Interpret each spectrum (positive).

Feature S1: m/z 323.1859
105.070 14 C8H9+
107.086 15 C8H11+
119.086 18 C9H11+
133.101 14 C10H13+
145.101 14 C11H13+
157.101 19 C12H13+
159.117 15 C12H15+
161.096 17 C11H13O+
171.117 14 C13H15+
175.112 21 C12H15O+
185.096 17
189.091 23 C12H13O2+
189.128 15 C13H17O+
203.107 44 C13H15O2+
213.127 14 C15H17O+
217.122 24 C14H17O2+
231.102 100
231.137 23
245.117 20 C15H17O3+ (loss of C3H10O2)
245.154 27 C16H21O2+ (loss of C2H6O3)
259.096 22
263.129 66 C15H19O4+ (loss of C3H8O)
263.165 17 C16H23O3+ (loss of C2H4O2)
273.149 21 C17H21O3+ (loss of CH6O2)
291.123 31
291.159 23 C17H23O4+ (loss of CH4O)
305.175 21 C18H25O4+ (loss of H2O)
323.185 24 C18H27O5+ precursor
Assignment: The ion is C18H27O5+. Another ion of the same compound would help confirm this. Estimated probability 0.92. It comes off at 4.9 min.

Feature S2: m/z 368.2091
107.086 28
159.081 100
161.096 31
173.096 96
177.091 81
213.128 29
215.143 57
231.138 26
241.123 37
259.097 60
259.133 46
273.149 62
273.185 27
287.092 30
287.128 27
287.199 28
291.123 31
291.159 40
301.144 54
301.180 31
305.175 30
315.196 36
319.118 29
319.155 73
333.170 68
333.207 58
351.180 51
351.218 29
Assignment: Low-mass fragments fit 107.086 C8H11+. It comes off at 4.9 min.

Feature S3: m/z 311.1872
101.060 86 C5H9O2+
107.086 19 C8H11+
109.065 35 C7H9O+
119.086 19 C9H11+
129.055 100 C6H9O3+
133.102 19 C10H13+
145.101 24 C11H13+
149.096 21 C10H13O+
159.081 22 C11H11O+
165.128 24 C11H17O+
173.096 27
177.091 30 C11H13O2+
191.107 38 C12H15O2+
201.091 28
201.128 24 C14H17O+
205.086 21
205.123 20 C13H17O2+
219.066 20
219.102 38
219.137 24
233.118 20 C14H17O3+ (loss of C3H10O2)
233.154 58 C15H21O2+ (loss of C2H6O3)
237.111 18
247.097 20
251.127 21
251.164 39 C15H23O3+ (loss of C2H4O2)
261.149 62 C16H21O3+ (loss of CH6O2)
279.160 56 C16H23O4+ (loss of CH4O)
Assignment: Ion C17H27O5+, likely [M+H]+ of C17H26O5; structure open. Estimated probability 0.79. It comes off at 5.0 min.

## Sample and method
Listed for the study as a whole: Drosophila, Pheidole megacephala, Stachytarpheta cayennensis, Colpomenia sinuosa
Acquired on: Q Exactive
Latitude and longitude as deposited: 21.64 N, 158.06 W
Material: seawater dissolved organic matter
Method: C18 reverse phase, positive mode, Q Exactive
Extract: methanol (100%)
Data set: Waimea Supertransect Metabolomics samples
